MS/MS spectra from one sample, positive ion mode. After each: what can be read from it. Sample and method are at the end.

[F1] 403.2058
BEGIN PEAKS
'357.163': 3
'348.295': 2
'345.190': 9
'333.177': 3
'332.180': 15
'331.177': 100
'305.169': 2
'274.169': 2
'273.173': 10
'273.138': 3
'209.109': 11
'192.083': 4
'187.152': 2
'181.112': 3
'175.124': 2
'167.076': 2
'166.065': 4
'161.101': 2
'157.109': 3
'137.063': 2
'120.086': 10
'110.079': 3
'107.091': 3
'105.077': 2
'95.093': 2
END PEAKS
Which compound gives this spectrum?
Formula candidates: C22H31N2O3S+ (score 0.20, explains 84%). Eluted at 4.3 min.

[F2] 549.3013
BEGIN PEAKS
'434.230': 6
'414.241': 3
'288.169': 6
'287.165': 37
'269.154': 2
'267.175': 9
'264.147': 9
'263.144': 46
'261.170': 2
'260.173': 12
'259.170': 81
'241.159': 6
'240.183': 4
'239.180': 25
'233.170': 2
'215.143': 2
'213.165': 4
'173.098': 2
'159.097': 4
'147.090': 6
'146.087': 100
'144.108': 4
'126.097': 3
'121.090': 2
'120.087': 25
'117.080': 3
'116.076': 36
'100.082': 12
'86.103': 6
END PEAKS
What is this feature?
Tentative composition C27H41N4O8+. Confidence 0.63. Eluted at 3.8 min.
Annotated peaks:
  434.230 = C22H32N3O6+
  287.165 = C18H23O3+
  267.175 = C19H23O+
  263.144 = C19H19O+
  259.170 = C17H23O2+
  239.180 = C18H23+

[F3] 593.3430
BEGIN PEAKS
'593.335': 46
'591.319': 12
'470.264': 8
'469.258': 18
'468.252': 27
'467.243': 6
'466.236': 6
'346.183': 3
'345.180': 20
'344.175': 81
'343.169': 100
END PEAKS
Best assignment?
C33H45N4O6+; most likely C33H44N4O6 as [M+H]+. No structure assigned. Class: Tetrapyrroles and derivatives. Confidence 0.88. Eluted at 4.4 min.
Annotated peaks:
  593.335 = C33H45N4O6+ (precursor)
  469.258 = C28H37O6+
  467.243 = C28H35O6+
Ranked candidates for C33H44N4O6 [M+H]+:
  CCC1=C(C)C(=O)NC1CC1=NC(=Cc2[nH]c(CC3NC(=O)C(CC)C3C)c(C)c2CCC(=O)O)C(CCC(=O)O)=C1C (in silico), p=0.12
  CCC=C(C)C(Cc1[nH]c(C=C2N=C(CC3NC(=O)C(C)=C3CC)C(C)=C2CCC(=O)O)c(CCC(=O)O)c1C)NC=O, p=0.04
  other, p=0.84

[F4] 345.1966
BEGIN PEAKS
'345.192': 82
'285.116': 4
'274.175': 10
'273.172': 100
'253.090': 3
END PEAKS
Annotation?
Formula candidates: C15H29N4O3S+ (score 0.09, explains 84%). Eluted at 4.1 min.

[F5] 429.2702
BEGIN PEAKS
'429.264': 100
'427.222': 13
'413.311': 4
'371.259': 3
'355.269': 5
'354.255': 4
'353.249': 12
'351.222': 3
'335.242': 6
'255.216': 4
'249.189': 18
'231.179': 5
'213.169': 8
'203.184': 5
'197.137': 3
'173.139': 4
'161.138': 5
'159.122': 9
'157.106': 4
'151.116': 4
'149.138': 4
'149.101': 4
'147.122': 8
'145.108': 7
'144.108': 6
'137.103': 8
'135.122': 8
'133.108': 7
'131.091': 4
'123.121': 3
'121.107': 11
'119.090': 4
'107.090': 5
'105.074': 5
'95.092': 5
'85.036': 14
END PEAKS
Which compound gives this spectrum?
Precursor loses C2H2O3 to 355.269, C6H6 to 351.222. Eluted at 5.1 min.

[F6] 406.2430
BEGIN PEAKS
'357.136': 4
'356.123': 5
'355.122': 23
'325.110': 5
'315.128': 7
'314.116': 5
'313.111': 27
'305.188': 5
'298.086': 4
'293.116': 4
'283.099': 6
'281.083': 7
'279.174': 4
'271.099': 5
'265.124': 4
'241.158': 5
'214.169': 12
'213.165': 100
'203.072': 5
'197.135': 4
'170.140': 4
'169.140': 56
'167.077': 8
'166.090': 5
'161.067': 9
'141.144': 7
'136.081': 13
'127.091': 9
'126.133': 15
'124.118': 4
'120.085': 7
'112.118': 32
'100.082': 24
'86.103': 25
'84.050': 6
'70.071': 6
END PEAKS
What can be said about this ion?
Tentative composition C17H37NNaO8+. Another ion of the same compound would help confirm this. Much of the strong signal is not assigned to this ion. Eluted at 4.1 min.

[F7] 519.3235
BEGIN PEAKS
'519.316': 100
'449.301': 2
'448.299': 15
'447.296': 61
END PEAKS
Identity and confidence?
Formula candidates: C32H43N2O4+ (score 0.15, explains 88%). Eluted at 5.2 min.

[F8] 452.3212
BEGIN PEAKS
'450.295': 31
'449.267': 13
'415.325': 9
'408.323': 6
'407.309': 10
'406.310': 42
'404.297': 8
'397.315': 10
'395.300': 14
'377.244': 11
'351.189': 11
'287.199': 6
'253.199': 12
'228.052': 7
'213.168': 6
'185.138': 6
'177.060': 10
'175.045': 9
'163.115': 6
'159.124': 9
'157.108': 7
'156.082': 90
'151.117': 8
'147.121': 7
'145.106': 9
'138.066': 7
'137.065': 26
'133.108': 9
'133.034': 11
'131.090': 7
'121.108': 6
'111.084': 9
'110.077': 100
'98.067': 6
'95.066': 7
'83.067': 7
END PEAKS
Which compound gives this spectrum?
By mass alone: 156.082 C11H10N+. Eluted at 4.6 min.

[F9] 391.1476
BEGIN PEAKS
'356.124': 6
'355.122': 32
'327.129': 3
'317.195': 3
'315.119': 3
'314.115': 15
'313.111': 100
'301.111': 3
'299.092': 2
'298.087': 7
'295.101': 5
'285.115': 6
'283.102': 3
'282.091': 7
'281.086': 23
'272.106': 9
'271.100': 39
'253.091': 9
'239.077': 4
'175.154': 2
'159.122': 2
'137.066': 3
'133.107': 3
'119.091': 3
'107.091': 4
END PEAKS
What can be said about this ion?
Reads as metal adduct ion. Confidence 0.56. Eluted at 4.2 min.

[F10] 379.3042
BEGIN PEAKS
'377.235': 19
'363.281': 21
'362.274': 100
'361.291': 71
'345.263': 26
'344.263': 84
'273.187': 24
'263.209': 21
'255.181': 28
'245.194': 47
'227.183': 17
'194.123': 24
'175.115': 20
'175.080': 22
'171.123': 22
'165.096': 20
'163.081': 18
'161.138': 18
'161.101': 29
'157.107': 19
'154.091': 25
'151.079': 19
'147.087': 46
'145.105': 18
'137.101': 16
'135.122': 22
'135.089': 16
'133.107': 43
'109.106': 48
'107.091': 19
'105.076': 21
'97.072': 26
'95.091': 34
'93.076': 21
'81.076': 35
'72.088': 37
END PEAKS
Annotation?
Not annotated. Eluted at 5.0 min.

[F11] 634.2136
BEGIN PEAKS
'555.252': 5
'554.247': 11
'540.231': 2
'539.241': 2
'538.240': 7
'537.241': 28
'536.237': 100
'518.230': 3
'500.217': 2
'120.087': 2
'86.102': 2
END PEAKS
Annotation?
Precursor loses HPO3 to 554.247, H3PO4 to 536.237. Eluted at 4.3 min.

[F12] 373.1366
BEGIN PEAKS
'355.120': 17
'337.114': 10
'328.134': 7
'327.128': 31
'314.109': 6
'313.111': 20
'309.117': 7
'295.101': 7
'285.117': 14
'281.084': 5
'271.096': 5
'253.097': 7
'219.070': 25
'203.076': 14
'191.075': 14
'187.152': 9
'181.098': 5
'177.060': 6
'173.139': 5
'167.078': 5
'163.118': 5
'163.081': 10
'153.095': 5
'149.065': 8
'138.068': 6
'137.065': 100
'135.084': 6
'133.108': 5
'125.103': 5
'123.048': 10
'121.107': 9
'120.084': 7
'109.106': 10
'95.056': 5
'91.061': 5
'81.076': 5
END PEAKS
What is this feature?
Likely calcium adduct ion: CaC12H29O10+. Confidence 0.51. Eluted at 4.1 min.

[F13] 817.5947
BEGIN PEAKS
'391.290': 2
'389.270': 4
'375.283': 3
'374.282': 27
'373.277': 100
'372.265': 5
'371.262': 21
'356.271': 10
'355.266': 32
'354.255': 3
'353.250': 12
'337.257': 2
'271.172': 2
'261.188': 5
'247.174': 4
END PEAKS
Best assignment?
Tentative composition C48H81O10+. Class: Steroids and steroid derivatives. Confidence 0.67. Eluted at 4.9 min.
Annotated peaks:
  373.277 = C24H37O3+
  371.262 = C24H35O3+
  355.266 = C24H35O2+
  353.250 = C24H33O2+
  261.188 = C17H25O2+
Ranked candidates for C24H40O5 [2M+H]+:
  Muricholic acid, CC(CCC(=O)O)C1CCC2C3C(O)C(O)C4CC(O)CCC4(C)C3CCC12C, p=0.21
  other, p=0.79

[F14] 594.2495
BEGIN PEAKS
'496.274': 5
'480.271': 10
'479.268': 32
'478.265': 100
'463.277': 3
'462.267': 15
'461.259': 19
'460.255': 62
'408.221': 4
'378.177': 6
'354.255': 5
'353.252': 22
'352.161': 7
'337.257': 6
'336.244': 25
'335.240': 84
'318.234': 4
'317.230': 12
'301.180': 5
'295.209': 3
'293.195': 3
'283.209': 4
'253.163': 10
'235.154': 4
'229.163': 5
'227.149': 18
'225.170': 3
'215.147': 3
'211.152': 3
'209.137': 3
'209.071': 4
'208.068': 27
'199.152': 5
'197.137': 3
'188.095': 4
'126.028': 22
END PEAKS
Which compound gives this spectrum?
C26H44NO10S2+; most likely C26H43NO10S2 as [M+H]+. No structure assigned. Class: Steroids and steroid derivatives. Confidence 0.84. Eluted at 4.1 min.
Annotated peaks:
  496.274 = C26H42NO6S+ (loss of H2O4S)
  301.180 = C19H25O3+
  253.163 = C15H25OS+
  229.163 = C13H25OS+
  227.149 = C13H23OS+
  199.152 = C12H23S+

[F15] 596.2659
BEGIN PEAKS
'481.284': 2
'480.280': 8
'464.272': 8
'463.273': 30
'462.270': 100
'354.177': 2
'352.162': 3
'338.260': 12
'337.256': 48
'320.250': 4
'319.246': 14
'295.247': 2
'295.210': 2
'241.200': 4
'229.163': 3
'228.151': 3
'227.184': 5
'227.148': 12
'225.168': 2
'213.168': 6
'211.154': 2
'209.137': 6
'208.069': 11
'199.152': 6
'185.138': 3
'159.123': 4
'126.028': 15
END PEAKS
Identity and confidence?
Tentatively 3-Sulfocholyltaurine, CC(CCC(=O)NCCS(=O)(=O)O)C1CCC2C3C(O)CC4CC(OS(=O)(=O)O)CCC4(C)C3CC(O)C12C or a related isomer (C26H45NO10S2, [M+H]+). Class: Steroids and steroid derivatives. Confidence 0.53. Eluted at 4.2 min.
Annotated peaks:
  227.184 = C14H27S+
  227.148 = C13H23OS+
  213.168 = C13H25S+
  209.137 = C13H21S+
  199.152 = C12H23S+
Ranked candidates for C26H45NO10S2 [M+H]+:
  3-Sulfocholyltaurine, CC(CCC(=O)NCCS(=O)(=O)O)C1CCC2C3C(O)CC4CC(OS(=O)(=O)O)CCC4(C)C3CC(O)C12C, p=0.40
  CC(CCC(=O)NCCS(=O)(=O)O)C1CCC2C3C(OS(=O)(=O)O)CC4CC(O)CCC4(C)C3CC(O)C12C, p=0.13
  CC(CCC(=O)NCCS(=O)(=O)O)C1CCC2C3C(OS(=O)(=O)O)C(O)C4CC(O)CCC4(C)C3CCC12C, p=0.06
  other, p=0.41

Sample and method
Sample origin: Mus musculus
Instrument: impact
This injection: latitude and longitude as deposited: 32.84 N, 117.26 W; time: day 28 post-infection; infection phase: post; material: feces; extract: 50% methanol; method: LC-MS C18 positive ESI, maXis Impact; treatment: Trypanosoma cruzi infection (CL+Luc); health: Chagas disease (infected)
MassIVE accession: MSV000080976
